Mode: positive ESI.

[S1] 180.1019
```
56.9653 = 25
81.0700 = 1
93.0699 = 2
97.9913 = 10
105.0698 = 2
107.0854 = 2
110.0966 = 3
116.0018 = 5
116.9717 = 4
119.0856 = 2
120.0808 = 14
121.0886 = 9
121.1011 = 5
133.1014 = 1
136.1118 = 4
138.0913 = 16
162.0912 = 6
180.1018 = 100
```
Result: The ion is C10H14NO2+. (p = 0.99). Observed at 221 s.
Annotated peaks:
- 180.1018 precursor
- 162.0912 C10H12NO+ (H2O lost)
- 138.0913 C8H12NO+ (C2H2O lost)
- 136.1118 C9H14N+ (CO2 lost)
- 121.1011 C9H13+ (CHNO2 lost)
- 121.0886 C8H11N+•
- 120.0808 C8H10N+ (C2H4O2 lost)
- 119.0856 C9H11+ (CH3NO2 lost)
- 110.0966 C7H12N+ (C3H2O2 lost)
- 107.0854 C8H11+ (C2H3NO2 lost)
- 105.0698 C8H9+ (C2H5NO2 lost)
- 93.0699 C7H9+ (C3H5NO2 lost)
- 81.0700 C6H9+ (C4H5NO2 lost)

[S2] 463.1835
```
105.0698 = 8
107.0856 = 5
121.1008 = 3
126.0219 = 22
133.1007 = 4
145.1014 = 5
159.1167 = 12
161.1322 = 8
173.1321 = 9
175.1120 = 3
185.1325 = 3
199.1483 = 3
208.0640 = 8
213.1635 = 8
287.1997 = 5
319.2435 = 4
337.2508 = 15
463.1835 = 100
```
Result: Tentatively Diferuloyl putrescine, COc1cc(C=CC(=O)NCCCCNC(=O)C=Cc2ccc(O)c(OC)c2)ccc1O (C24H28N2O6, [M+Na]+). This ion alone may not settle the call. (p = 0.70). Observed at 221 s.
Annotated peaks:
- 463.1835 precursor
- 213.1635 C16H21+
- 208.0640 C13H8N2O+•
- 199.1483 C15H19+
- 185.1325 C14H17+
- 175.1120 C12H15O+
- 173.1321 C13H17+
- 161.1322 C12H17+
- 159.1167 C12H15+
- 145.1014 C11H13+
- 133.1007 C10H13+
- 121.1008 C9H13+
- 107.0856 C8H11+
- 105.0698 C8H9+

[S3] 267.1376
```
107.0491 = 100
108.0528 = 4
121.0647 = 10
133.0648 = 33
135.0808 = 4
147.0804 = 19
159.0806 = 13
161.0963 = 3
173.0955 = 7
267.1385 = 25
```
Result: Ion C18H19O2+, likely [M+H]+ of C18H18O2; structure open. (p = 0.79). Observed at 222 s.
Annotated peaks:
- 267.1385 precursor
- 173.0955 C12H13O+ (C6H6O lost)
- 159.0806 C11H11O+
- 147.0804 C10H11O+
- 135.0808 C9H11O+
- 133.0648 C9H9O+
- 121.0647 C8H9O+
- 107.0491 C7H7O+
Ranked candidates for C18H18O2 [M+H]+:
- 4b,5,6,10b,11,12-hexahydrochrysene-2,8-diol, Oc1ccc2c(c1)CCC1c3ccc(O)cc3CCC21 0.08
- Oc1ccc2c(c1)CCC1(C2)Cc2ccc(O)cc2C1 0.05
- Oc1ccc2c(c1)CC1(CC2)Cc2ccc(O)cc2C1 0.04
- other 0.83

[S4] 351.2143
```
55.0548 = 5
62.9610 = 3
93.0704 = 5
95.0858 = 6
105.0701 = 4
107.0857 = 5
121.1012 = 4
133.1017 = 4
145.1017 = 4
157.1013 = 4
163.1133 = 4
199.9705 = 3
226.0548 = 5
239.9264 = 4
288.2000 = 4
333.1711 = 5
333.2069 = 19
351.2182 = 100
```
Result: Fragments with one fitting formula: 157.1013 C12H13+, 145.1017 C11H13+, 133.1017 C10H13+, 121.1012 C9H13+, 107.0857 C8H11+, 105.0701 C8H9+, 95.0858 C7H11+, 93.0704 C7H9+, 55.0548 C4H7+. Observed at 222 s.

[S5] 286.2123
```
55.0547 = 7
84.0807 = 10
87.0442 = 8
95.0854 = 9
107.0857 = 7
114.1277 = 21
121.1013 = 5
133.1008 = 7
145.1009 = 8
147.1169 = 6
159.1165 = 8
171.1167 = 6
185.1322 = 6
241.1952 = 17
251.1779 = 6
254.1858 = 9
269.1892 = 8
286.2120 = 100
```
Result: Precursor loses CH4O to 254.1858. Fragments with one fitting formula: 147.1169 C11H15+, 133.1008 C10H13+, 121.1013 C9H13+, 114.1277 C7H16N+, 107.0857 C8H11+, 95.0854 C7H11+, 87.0442 C4H7O2+, 84.0807 C5H10N+, 55.0547 C4H7+. Often a marker: 84.0807 (lysine or pipecolate immonium); isomers are possible. Observed at 223 s.

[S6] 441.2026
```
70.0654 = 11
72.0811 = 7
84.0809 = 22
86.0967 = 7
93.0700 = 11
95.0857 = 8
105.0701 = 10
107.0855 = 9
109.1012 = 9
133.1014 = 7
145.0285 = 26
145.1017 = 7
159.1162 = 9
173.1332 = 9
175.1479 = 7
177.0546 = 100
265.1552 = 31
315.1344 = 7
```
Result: Tentatively Diferuloyl putrescine, COc1cc(C=CC(=O)NCCCCNC(=O)C=Cc2ccc(O)c(OC)c2)ccc1O (C24H28N2O6, [M+H]+). This scan alone may not settle the call. (p = 0.65). Observed at 223 s.
Annotated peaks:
- 315.1344 C17H19N2O4+
- 265.1552 C14H21N2O3+
- 177.0546 C10H9O3+
- 175.1479 C13H19+
- 173.1332 C13H17+
- 159.1162 C12H15+
- 145.1017 C11H13+
- 145.0285 C9H5O2+
- 133.1014 C10H13+
- 109.1012 C8H13+
- 107.0855 C8H11+
- 105.0701 C8H9+
- 95.0857 C7H11+
- 93.0700 C7H9+
- 86.0967 C5H12N+
- 84.0809 C5H10N+
- 72.0811 C4H10N+
- 70.0654 C4H8N+
Ranked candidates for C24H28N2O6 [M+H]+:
- Diferuloyl putrescine, COc1cc(C=CC(=O)NCCCCNC(=O)C=Cc2ccc(O)c(OC)c2)ccc1O 0.65
- other 0.35

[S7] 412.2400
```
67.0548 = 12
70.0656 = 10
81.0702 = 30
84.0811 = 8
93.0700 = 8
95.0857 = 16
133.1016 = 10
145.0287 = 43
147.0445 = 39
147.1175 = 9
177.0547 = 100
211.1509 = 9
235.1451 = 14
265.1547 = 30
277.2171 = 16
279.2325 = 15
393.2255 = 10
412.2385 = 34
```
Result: Fragments with one fitting formula: 147.1175 C11H15+, 133.1016 C10H13+, 95.0857 C7H11+, 93.0700 C7H9+, 84.0811 C5H10N+, 81.0702 C6H9+, 70.0656 C4H8N+, 67.0548 C5H7+. Observed at 224 s.

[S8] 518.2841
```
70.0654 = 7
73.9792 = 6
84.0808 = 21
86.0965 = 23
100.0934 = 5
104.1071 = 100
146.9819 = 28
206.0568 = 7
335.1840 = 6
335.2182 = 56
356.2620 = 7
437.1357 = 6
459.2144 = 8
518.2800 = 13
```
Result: Ion C23H46NNaO8P+, likely [M+Na]+ of C23H46NO8P; structure open. Likely class: Glycerophospholipids. (p = 0.80). Observed at 224 s.
Annotated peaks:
- 518.2800 precursor
- 335.2182 C18H32NaO4+
- 146.9819 C2H5NaO4P+
- 104.1071 C5H14NO+
- 86.0965 C5H12N+
- 84.0808 C5H10N+
- 70.0654 C4H8N+

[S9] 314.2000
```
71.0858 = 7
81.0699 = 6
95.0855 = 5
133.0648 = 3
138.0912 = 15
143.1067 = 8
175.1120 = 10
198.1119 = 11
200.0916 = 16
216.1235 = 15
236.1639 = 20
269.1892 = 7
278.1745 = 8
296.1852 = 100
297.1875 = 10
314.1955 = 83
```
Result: Fragments with one fitting formula: 138.0912 C8H12NO+, 95.0855 C7H11+, 81.0699 C6H9+, 71.0858 C5H11+. Observed at 224 s.

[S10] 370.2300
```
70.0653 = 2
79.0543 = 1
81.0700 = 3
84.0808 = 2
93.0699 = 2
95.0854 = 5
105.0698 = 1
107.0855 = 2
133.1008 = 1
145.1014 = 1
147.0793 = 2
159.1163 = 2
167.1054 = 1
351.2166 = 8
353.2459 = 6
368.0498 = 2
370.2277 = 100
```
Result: Fragments with one fitting formula: 159.1163 C12H15+, 145.1014 C11H13+, 133.1008 C10H13+, 107.0855 C8H11+, 105.0698 C8H9+, 95.0854 C7H11+, 93.0699 C7H9+, 84.0808 C5H10N+, 81.0700 C6H9+, 79.0543 C6H7+, 70.0653 C4H8N+. Often a marker: 84.0808 (lysine or pipecolate immonium), 70.0653 (proline immonium); isomers are possible. Observed at 224 s.

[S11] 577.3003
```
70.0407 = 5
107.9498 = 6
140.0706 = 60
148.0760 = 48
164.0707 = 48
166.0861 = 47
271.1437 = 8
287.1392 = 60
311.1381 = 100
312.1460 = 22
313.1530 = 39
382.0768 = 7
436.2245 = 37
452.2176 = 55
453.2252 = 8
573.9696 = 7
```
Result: Ion formula probably C32H41N4O6+. (p = 0.58). Observed at 225 s.
Annotated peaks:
- 452.2176 C25H30N3O5+
- 313.1530 C15H23NO6+•
- 312.1460 C18H20N2O3+•
- 311.1381 C18H19N2O3+
- 287.1392 C16H19N2O3+
- 271.1437 C16H19N2O2+
- 166.0861 C9H12NO2+
- 164.0707 C9H10NO2+
- 148.0760 C9H10NO+
- 140.0706 C7H10NO2+

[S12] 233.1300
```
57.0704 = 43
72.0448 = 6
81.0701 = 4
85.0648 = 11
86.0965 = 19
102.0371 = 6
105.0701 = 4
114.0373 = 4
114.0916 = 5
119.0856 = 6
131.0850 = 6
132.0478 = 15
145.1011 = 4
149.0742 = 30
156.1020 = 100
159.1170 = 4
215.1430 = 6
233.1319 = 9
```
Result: Fragments with one fitting formula: 156.1020 C8H14NO2+, 131.0850 C10H11+, 119.0856 C9H11+, 114.0916 C6H12NO+, 86.0965 C5H12N+, 85.0648 C5H9O+, 72.0448 C3H6NO+, 57.0704 C4H9+. Often a marker: 86.0965 (leucine or isoleucine immonium); isomers are possible. Observed at 225 s.

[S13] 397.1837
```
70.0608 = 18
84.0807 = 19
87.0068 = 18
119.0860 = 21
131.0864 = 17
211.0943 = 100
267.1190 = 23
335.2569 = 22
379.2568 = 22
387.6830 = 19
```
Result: Fragments with one fitting formula: 119.0860 C9H11+, 84.0807 C5H10N+. Often a marker: 84.0807 (lysine or pipecolate immonium); isomers are possible. Observed at 226 s.

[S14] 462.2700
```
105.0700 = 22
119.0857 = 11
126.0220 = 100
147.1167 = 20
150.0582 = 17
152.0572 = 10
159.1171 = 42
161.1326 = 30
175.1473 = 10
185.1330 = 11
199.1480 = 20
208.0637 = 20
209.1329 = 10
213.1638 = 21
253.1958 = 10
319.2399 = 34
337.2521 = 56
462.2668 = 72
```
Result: Ion formula probably C26H40NO4S+. (p = 0.64). Observed at 226 s.
Annotated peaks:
- 462.2668 precursor
- 337.2521 C24H33O+
- 253.1958 C19H25+
- 213.1638 C16H21+
- 209.1329 C16H17+
- 208.0637 C7H14NO4S+
- 199.1480 C15H19+
- 185.1330 C14H17+
- 175.1473 C13H19+
- 161.1326 C12H17+
- 159.1171 C12H15+
- 150.0582 C5H12NO2S+
- 147.1167 C11H15+
- 126.0220 C2H8NO3S+
- 119.0857 C9H11+
- 105.0700 C8H9+

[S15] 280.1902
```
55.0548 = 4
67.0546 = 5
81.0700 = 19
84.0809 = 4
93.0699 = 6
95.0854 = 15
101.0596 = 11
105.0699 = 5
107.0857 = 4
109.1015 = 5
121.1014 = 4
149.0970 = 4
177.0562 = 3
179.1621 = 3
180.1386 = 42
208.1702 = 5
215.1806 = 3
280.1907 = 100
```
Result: Ion formula probably C16H26NO3+. (p = 0.78). Observed at 228 s.
Annotated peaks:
- 280.1907 precursor
- 208.1702 C13H22NO+ (C3H4O2 lost)
- 180.1386 C11H18NO+
- 149.0970 C10H13O+
- 121.1014 C9H13+
- 109.1015 C8H13+
- 107.0857 C8H11+
- 105.0699 C8H9+
- 101.0596 C5H9O2+
- 95.0854 C7H11+
- 93.0699 C7H9+
- 84.0809 C5H10N+
- 81.0700 C6H9+
- 67.0546 C5H7+
- 55.0548 C4H7+

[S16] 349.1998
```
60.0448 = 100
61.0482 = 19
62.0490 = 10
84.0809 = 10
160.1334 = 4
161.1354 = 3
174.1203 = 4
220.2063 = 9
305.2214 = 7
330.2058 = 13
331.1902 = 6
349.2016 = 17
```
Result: Ion formula probably C20H29O5+. This scan alone may not settle the call. Much of the strong signal is not assigned to this ion. Observed at 228 s.

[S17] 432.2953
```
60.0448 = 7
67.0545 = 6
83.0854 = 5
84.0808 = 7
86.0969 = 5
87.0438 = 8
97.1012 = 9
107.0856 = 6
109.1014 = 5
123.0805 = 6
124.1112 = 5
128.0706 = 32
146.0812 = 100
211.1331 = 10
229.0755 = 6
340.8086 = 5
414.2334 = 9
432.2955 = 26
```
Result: Ion formula probably C22H42NO7+. (p = 0.55). Observed at 228 s.
Annotated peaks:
- 432.2955 precursor
- 211.1331 C12H19O3+
- 146.0812 C6H12NO3+
- 128.0706 C6H10NO2+
- 124.1112 C8H14N+
- 123.0805 C8H11O+
- 109.1014 C8H13+
- 107.0856 C8H11+
- 97.1012 C7H13+
- 87.0438 C4H7O2+
- 86.0969 C5H12N+
- 84.0808 C5H10N+
- 83.0854 C6H11+
- 67.0545 C5H7+
- 60.0448 C2H6NO+

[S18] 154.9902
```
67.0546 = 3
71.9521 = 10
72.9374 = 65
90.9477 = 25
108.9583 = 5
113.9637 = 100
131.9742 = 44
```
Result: Reads as inorganic or metal-containing ion. (p = 0.80). Observed at 229 s.

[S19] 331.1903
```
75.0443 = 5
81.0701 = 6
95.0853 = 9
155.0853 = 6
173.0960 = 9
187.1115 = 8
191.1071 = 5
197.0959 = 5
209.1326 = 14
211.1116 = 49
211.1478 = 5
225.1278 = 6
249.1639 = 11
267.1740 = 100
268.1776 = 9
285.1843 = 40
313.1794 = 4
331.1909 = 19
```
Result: [M+H]+ of C20H26O4; a weak lead is 15-Hydroxy-7-oxodehydroabietic acid, CC(C)(O)c1ccc2c(c1)C(=O)CC1C(C)(C(=O)O)CCCC21C or something close to it. Likely class: Prenol lipids. (p = 0.68). Observed at 229 s.
Annotated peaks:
- 331.1909 precursor
- 313.1794 C20H25O3+ (H2O lost)
- 285.1843 C19H25O2+ (CH2O2 lost)
- 267.1740 C19H23O+ (CH2O2 + H2O lost)
- 249.1639 C19H21+ (CH6O4 lost)
- 225.1278 C16H17O+
- 211.1478 C16H19+
- 211.1116 C15H15O+
- 209.1326 C16H17+
- 197.0959 C14H13O+
- 191.1071 C12H15O2+
- 187.1115 C13H15O+
- 173.0960 C12H13O+
- 155.0853 C12H11+
- 95.0853 C7H11+
- 81.0701 C6H9+
- 75.0443 C3H7O2+
Ranked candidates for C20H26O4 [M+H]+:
- 15-Hydroxy-7-oxodehydroabietic acid, CC(C)(O)c1ccc2c(c1)C(=O)CC1C(C)(C(=O)O)CCCC21C 0.25
- C=C(CO)c1ccc2c(c1)C(O)CC1C(C)(C(=O)O)CCCC21C 0.12
- other 0.63

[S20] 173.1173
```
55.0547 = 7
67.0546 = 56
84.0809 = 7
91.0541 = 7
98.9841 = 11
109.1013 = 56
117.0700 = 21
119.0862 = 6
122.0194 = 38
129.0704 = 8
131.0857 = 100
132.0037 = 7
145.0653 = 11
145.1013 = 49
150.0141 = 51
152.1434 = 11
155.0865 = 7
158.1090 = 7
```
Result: Ion C9H17O3+, likely [M+H]+ of C9H16O3; structure open. Observed at 229 s.

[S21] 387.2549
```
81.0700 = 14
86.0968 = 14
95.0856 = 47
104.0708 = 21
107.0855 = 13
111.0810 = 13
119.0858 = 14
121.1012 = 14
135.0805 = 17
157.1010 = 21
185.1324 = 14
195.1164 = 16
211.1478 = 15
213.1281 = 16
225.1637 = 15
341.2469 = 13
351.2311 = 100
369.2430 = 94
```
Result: Fragments with one fitting formula: 157.1010 C12H13+, 135.0805 C9H11O+, 121.1012 C9H13+, 119.0858 C9H11+, 111.0810 C7H11O+, 107.0855 C8H11+, 104.0708 C4H10NO2+, 95.0856 C7H11+, 86.0968 C5H12N+, 81.0700 C6H9+. Observed at 230 s.

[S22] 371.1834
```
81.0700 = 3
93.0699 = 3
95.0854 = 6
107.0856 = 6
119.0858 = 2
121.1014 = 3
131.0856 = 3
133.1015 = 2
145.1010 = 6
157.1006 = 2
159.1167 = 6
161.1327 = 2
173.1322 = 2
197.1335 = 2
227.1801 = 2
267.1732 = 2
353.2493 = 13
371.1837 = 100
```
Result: Ion formula probably C20H28NaO5+. This scan alone may not settle the call. (p = 0.79). Observed at 230 s.
Annotated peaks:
- 371.1837 precursor
- 267.1732 C17H24NaO+
- 227.1801 C17H23+
- 197.1335 C15H17+
- 173.1322 C13H17+
- 161.1327 C12H17+
- 159.1167 C12H15+
- 157.1006 C12H13+
- 145.1010 C11H13+
- 133.1015 C10H13+
- 131.0856 C10H11+
- 121.1014 C9H13+
- 119.0858 C9H11+
- 107.0856 C8H11+
- 95.0854 C7H11+
- 93.0699 C7H9+
- 81.0700 C6H9+

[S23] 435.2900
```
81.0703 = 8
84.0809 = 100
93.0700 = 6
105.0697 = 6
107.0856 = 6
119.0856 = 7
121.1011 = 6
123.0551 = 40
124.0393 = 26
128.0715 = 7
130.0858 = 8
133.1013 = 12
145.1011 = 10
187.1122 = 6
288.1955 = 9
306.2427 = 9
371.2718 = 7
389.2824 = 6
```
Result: Fragments with one fitting formula: 145.1011 C11H13+, 133.1013 C10H13+, 124.0393 C6H6NO2+, 121.1011 C9H13+, 119.0856 C9H11+, 107.0856 C8H11+, 105.0697 C8H9+, 93.0700 C7H9+, 84.0809 C5H10N+, 81.0703 C6H9+. Often a marker: 84.0809 (lysine or pipecolate immonium); isomers are possible. Observed at 231 s.

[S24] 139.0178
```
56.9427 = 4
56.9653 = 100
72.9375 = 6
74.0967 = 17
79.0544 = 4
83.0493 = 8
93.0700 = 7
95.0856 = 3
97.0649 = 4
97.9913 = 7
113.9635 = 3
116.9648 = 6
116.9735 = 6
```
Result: Reads as inorganic or metal-containing ion. (p = 0.80). Observed at 231 s.

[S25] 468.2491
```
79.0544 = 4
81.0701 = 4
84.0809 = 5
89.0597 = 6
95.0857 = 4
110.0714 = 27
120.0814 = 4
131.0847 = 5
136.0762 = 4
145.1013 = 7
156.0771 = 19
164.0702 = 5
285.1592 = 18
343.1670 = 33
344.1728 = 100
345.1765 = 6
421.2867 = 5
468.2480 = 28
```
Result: Fragments with one fitting formula: 145.1013 C11H13+, 110.0714 C5H8N3+, 89.0597 C4H9O2+. Often a marker: 110.0714 (histidine immonium); isomers are possible. Observed at 232 s.

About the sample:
Sample origin: Mus musculus
MS platform: Q Exactive
Study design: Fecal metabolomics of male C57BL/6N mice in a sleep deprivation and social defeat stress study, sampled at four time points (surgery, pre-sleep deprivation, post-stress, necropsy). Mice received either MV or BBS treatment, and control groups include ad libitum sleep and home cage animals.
This injection: extract: methanol-water (1:1); strain: C57BL/6N; method: C18 reverse phase, positive mode, Q Exactive; time: surgery; latitude and longitude as deposited: 42.06 N, 87.67 W; sleep: sleep deprivation; treatment: MV; material: stool
Dataset: ONR Primary - Stool
Repository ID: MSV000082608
